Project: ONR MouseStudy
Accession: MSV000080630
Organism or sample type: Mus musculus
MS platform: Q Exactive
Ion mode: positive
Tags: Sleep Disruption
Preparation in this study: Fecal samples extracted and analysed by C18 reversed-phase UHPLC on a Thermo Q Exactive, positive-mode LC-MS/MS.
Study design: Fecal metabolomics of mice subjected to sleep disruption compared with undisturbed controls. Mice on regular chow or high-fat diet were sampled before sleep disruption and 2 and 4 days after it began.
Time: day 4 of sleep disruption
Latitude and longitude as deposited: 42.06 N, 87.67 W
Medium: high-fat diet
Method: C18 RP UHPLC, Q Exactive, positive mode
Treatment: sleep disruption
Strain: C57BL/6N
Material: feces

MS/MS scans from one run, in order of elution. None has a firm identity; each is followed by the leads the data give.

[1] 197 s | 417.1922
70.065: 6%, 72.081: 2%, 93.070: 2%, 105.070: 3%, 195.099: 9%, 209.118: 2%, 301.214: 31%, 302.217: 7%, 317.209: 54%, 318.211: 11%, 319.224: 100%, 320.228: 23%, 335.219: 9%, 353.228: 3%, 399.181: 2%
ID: Ion formula probably C18H34NaO7S+.
Chance of each structure for C18H34O7S [M+Na]+: 0.08 8-(3-octyloxiran-2-yl)-8-sulfooctaneperoxoic acid, CCCCCCCCC1OC1C(CCCCCCC(=O)OO)S(=O)(=O)O; 0.07 9-(3-heptyloxiran-2-yl)-9-sulfononaneperoxoic acid, CCCCCCCC1OC1C(CCCCCCCC(=O)OO)S(=O)(=O)O; 0.06 10-hydroxy-11-(3-pentyloxiran-2-yl)-9-sulfoundecanoic acid, CCCCCC1OC1CC(O)C(CCCCCCCC(=O)O)S(=O)(=O)O; 0.79 something else
Peaks: 335.219 C18H32NaO4+ loss of H2O3S; 319.224 C18H32NaO3+ loss of H2O4S; 195.099 C9H16NaO3+

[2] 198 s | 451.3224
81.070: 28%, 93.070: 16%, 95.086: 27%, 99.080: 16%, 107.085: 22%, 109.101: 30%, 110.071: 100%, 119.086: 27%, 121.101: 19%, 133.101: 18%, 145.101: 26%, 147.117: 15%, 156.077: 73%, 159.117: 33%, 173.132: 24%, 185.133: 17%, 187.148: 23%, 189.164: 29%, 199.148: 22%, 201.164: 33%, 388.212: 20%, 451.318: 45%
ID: Composition C30H43O3+; not identified further.
Peaks: 451.318 C30H43O3+ precursor; 201.164 C15H21+; 199.148 C15H19+; 189.164 C14H21+; 187.148 C14H19+; 185.133 C14H17+; 173.132 C13H17+; 159.117 C12H15+; 147.117 C11H15+; 145.101 C11H13+; 133.101 C10H13+; 121.101 C9H13+; 119.086 C9H11+; 109.101 C8H13+; 107.085 C8H11+; 99.080 C6H11O+; 95.086 C7H11+; 93.070 C7H9+; 81.070 C6H9+

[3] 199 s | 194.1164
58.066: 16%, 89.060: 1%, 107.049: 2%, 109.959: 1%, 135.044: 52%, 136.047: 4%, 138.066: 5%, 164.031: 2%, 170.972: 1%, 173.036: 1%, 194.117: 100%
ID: C11H16NO2+; most likely C11H16NO2 as [M]+. No structure assigned.
Chance of each structure for C11H16NO2 [M]+: 0.56 (4-carboxyphenyl)methyl-trimethylazanium, C[N+](C)(C)Cc1ccc(C(=O)O)cc1; 0.06 (3-carboxyphenyl)methyl-trimethylazanium, C[N+](C)(C)Cc1cccc(C(=O)O)c1; 0.38 something else
Peaks: 194.117 C11H16NO2+ precursor; 135.044 C8H7O2+ loss of C3H9N; 107.049 C7H7O+ loss of C4H9NO; 58.066 C3H8N+ loss of C8H8O2

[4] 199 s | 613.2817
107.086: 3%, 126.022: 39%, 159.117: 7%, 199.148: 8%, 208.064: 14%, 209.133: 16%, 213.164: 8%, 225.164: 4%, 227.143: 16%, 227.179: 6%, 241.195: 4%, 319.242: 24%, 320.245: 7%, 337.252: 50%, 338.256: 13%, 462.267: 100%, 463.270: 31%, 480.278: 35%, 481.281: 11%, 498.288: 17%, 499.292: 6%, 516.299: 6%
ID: Tentatively 3-Sulfocholyltaurine, CC(CCC(=O)NCCS(=O)(=O)O)C1CCC2C3C(O)CC4CC(OS(=O)(=O)O)CCC4(C)C3CC(O)C12C or a related isomer (C26H45NO10S2, [M+NH4]+).
Chance of each structure for C26H45NO10S2 [M+NH4]+: 0.28 3-Sulfocholyltaurine, CC(CCC(=O)NCCS(=O)(=O)O)C1CCC2C3C(O)CC4CC(OS(=O)(=O)O)CCC4(C)C3CC(O)C12C; 0.14 CC(CCC(=O)NCCS(=O)(=O)O)C1CCC2C3C(OS(=O)(=O)O)CC4CC(O)CCC4(C)C3CC(O)C12C; 0.03 CC(CCC(=O)NCCS(=O)(=O)O)C1CCC2C3C(O)CC4CC(O)CCC4(C)C3CC(OS(=O)(=O)O)C12C (in silico); 0.55 something else
Peaks: 516.299 C26H46NO7S+ loss of H3NO3S; 480.278 C22H42NO10+ loss of C4H7NS2; 462.267 C22H40NO9+ loss of C4H9NOS2; 241.195 C18H25+; 227.179 C17H23+; 227.143 C16H19O+; 213.164 C16H21+; 208.064 C7H14NO4S+; 199.148 C15H19+; 159.117 C12H15+; 126.022 C2H8NO3S+

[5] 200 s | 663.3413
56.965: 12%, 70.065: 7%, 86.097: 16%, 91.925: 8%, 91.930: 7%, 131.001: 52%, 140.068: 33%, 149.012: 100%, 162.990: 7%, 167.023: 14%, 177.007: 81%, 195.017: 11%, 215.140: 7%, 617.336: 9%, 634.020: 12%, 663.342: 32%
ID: Fragments with one fitting formula: 86.097 C5H12N+, 70.065 C4H8N+. Possible markers: 86.097 (leucine or isoleucine immonium). Formula: undetermined. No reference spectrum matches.

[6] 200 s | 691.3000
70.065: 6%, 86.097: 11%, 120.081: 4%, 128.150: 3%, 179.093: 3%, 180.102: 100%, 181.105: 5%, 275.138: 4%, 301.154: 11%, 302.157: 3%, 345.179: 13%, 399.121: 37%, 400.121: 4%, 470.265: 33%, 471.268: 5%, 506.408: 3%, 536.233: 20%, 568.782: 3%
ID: Fragments with one fitting formula: 86.097 C5H12N+, 70.065 C4H8N+. Formula: undetermined. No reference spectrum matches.

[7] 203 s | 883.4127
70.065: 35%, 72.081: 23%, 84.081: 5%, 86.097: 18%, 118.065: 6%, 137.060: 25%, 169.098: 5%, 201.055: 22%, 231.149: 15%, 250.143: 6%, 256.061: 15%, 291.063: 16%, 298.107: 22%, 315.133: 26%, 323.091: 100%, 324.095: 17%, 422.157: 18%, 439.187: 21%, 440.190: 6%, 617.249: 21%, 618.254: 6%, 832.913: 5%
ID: Fragments with one fitting formula: 118.065 C8H8N+, 86.097 C5H12N+, 72.081 C4H10N+, 70.065 C4H8N+. Possible markers: 86.097 (leucine or isoleucine immonium), 70.065 (proline immonium). Formula: undetermined. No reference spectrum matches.

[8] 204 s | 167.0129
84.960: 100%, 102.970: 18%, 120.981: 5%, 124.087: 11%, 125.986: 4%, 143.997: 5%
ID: Reads as inorganic or metal-containing ion.

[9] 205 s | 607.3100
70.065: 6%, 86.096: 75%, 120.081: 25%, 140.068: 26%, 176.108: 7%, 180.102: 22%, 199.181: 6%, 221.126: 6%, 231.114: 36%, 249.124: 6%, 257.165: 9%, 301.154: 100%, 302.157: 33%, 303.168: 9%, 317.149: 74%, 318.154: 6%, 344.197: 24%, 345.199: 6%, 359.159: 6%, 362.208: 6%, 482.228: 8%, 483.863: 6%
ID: C33H43N4O7+; most likely C33H42N4O7 as [M+H]+. No structure assigned. Class: Tetrapyrroles and derivatives. A better scan would help confirm this.
Peaks: 482.228 C26H32N3O6+ loss of C7H11NO; 362.208 C19H28N3O4+; 344.197 C19H26N3O3+; 317.149 C17H21N2O4+; 301.154 C17H21N2O3+; 257.165 C16H21N2O+; 249.124 C13H17N2O3+; 231.114 C13H15N2O2+; 199.181 C11H23N2O+; 180.102 C10H14NO2+; 176.108 C11H14NO+; 140.068 C5H8N4O+•; 120.081 C8H10N+; 86.096 C5H12N+; 70.065 C4H8N+

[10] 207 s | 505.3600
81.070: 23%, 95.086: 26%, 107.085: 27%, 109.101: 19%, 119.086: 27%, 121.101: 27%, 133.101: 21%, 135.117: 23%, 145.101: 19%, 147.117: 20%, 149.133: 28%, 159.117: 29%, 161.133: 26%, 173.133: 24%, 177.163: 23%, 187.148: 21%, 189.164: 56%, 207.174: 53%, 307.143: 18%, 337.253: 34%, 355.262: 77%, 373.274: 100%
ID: Fragments with one fitting formula: 173.133 C13H17+, 161.133 C12H17+, 159.117 C12H15+, 149.133 C11H17+, 147.117 C11H15+, 145.101 C11H13+, 135.117 C10H15+, 133.101 C10H13+, 121.101 C9H13+, 119.086 C9H11+, 109.101 C8H13+, 107.085 C8H11+, 95.086 C7H11+, 81.070 C6H9+. Formula: undetermined. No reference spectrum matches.

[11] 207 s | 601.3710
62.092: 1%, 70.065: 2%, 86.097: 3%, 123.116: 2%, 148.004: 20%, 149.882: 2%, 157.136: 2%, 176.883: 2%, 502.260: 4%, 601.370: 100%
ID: Fragments with one fitting formula: 123.116 C9H15+, 86.097 C5H12N+, 70.065 C4H8N+. Formula: undetermined. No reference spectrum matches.

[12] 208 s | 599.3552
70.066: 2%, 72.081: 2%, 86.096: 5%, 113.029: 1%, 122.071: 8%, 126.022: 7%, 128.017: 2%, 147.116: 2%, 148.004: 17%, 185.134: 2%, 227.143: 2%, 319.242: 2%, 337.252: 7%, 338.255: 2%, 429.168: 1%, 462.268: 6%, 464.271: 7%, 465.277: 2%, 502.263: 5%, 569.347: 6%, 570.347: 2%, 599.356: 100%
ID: Neutral losses: CH2O to 569.347. Fragments with one fitting formula: 147.116 C11H15+, 86.096 C5H12N+, 72.081 C4H10N+, 70.066 C4H8N+. Possible markers: 86.096 (leucine or isoleucine immonium). Formula: undetermined. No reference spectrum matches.

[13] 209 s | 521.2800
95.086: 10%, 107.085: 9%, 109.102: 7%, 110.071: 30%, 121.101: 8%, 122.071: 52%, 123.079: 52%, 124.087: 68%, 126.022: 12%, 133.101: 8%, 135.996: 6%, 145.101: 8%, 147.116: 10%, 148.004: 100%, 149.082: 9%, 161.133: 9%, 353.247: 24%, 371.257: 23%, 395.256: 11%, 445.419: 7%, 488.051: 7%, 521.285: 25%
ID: Fragments with one fitting formula: 161.133 C12H17+, 147.116 C11H15+, 145.101 C11H13+, 133.101 C10H13+, 121.101 C9H13+, 109.102 C8H13+, 107.085 C8H11+, 95.086 C7H11+. Formula: undetermined. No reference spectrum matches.

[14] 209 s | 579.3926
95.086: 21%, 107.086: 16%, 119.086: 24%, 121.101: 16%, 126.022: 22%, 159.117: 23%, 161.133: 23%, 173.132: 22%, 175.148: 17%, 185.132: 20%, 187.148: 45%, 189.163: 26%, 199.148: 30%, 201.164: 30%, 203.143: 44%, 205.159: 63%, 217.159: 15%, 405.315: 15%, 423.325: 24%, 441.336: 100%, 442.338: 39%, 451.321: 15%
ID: Fragments with one fitting formula: 173.132 C13H17+, 161.133 C12H17+, 159.117 C12H15+, 121.101 C9H13+, 119.086 C9H11+, 107.086 C8H11+, 95.086 C7H11+. Formula: undetermined. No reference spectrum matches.

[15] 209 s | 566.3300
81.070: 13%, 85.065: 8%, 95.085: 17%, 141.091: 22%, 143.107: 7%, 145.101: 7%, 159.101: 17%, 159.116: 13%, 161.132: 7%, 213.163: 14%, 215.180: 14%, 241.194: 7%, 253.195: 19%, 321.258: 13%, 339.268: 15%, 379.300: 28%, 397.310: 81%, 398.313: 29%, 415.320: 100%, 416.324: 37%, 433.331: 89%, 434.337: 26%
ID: Fragments with one fitting formula: 161.132 C12H17+, 159.116 C12H15+, 145.101 C11H13+, 95.085 C7H11+, 81.070 C6H9+. Formula: undetermined. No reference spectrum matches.
